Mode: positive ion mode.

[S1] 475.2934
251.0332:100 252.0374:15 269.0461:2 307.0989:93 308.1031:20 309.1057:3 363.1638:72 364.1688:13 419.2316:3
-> Ion formula probably C26H35N8O+. Another ion of the same compound would help confirm this. Much of the strong signal is not assigned to this ion. Eluted at 344 s.

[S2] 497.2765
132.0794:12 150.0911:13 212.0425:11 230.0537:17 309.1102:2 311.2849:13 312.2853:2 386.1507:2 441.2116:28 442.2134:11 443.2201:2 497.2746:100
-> Ion formula probably C26H34N8NaO+. A better scan would help confirm this. Eluted at 342 s.

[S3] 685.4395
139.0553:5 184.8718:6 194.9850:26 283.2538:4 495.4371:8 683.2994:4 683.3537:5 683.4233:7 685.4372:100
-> Ion formula probably C42H63NaO4P+. A better scan would help confirm this. Eluted at 392 s.

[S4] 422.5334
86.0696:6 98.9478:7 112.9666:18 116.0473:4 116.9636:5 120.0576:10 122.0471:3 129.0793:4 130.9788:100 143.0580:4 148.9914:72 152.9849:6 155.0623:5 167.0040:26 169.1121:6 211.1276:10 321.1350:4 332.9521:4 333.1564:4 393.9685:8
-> Likely inorganic or metal-containing ion. Eluted at 298 s.

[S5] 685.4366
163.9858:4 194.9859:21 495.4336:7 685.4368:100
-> Ion formula probably C42H63NaO4P+. A better scan would help confirm this. Eluted at 393 s.

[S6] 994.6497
86.0691:14 199.1630:16 201.1049:18 227.1620:22[C9H19N6O+] 229.1013:16[C18H13+] 245.1725:18[C9H21N6O2+] 310.1880:27[C14H24N5O3+] 311.1894:14 312.2146:10[C13H26N7O2+] 326.2325:14[C18H32NO4+] 328.1794:41 342.1925:20[C18H24N5O2+] 360.2086:13[C11H30N5O8+] 395.2598:10[C29H33N+•] 423.2769:32 424.2806:13 441.2707:56 442.2661:12 518.3560:12 536.3663:21 537.3720:15 554.3705:41 555.3794:18[C33H51N2O5+] 635.4382:12 653.4429:16 654.4554:11 657.4160:12 671.4354:32 672.4377:16 685.4507:75 686.4558:31 782.4899:12[C39H68N5O11+] 881.5594:22[C44H77N6O12+ (C6H11NO lost)] 966.6641:12 977.6344:13 994.6460:100[precursor]
-> Ion formula probably C50H88N7O13+. This spectrum alone may not be enough to confirm it. Eluted at 354 s.

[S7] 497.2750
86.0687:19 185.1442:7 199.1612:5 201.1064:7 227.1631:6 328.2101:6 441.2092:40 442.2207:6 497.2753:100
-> Ion formula probably C27H37N4O5+. A better scan would help confirm this. Eluted at 351 s.

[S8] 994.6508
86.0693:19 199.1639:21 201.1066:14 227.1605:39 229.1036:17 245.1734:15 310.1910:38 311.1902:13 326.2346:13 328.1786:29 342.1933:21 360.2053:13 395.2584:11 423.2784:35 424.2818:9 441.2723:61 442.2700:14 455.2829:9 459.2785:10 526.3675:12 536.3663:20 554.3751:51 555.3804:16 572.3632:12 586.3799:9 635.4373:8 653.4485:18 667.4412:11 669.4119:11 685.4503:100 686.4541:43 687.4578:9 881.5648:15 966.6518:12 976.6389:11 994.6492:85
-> Precursor loses H2O to 976.6389, CO to 966.6518. No confident formula. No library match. Eluted at 350 s.

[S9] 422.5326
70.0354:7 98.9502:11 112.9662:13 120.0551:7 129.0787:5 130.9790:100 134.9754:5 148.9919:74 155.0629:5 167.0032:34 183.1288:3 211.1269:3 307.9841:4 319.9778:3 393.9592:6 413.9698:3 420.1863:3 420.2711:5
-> Likely inorganic or metal-containing ion. Eluted at 296 s.

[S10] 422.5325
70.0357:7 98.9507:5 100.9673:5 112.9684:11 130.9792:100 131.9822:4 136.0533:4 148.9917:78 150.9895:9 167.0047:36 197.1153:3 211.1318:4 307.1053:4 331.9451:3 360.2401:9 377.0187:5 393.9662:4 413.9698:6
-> Likely inorganic or metal-containing ion. Eluted at 300 s.

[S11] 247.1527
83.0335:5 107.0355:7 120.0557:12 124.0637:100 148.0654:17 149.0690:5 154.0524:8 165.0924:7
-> No confident formula. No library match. Eluted at 384 s.

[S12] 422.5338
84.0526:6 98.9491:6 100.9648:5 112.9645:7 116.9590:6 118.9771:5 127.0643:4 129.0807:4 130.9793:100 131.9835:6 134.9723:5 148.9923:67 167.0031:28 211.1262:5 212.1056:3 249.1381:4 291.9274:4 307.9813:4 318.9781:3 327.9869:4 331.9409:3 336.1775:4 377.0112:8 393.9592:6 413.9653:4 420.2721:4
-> Likely inorganic or metal-containing ion. Eluted at 297 s.

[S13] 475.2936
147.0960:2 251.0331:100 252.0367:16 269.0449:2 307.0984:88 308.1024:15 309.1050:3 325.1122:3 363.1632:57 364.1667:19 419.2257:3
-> Ion formula probably C26H35N8O+. Another ion of the same compound would help confirm this. Much of the strong signal is not assigned to this ion. Eluted at 342 s.

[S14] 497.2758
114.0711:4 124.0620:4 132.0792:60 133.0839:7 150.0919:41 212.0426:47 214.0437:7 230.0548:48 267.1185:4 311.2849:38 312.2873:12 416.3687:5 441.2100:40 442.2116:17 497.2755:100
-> Ion formula probably C27H37N4O5+. A better scan would help confirm this. Eluted at 343 s.

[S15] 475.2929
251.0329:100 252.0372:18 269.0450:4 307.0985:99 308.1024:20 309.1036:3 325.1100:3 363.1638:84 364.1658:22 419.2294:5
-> Ion formula probably C26H35N8O+. Another ion of the same compound would help confirm this. Much of the strong signal is not assigned to this ion. Eluted at 340 s.

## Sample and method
Source: Staphylococcus sp.
Mass spectrometer: impact HD
Preparation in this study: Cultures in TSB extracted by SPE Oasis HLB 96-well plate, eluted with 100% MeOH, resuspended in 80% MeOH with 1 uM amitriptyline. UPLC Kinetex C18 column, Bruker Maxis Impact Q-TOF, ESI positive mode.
Material: culture extract of skin isolate
Setting: human skin isolate
Extract: SPE HLB, 100% MeOH elution
Medium: TSB
Project: Human Skin Microbiome Isolates
Repository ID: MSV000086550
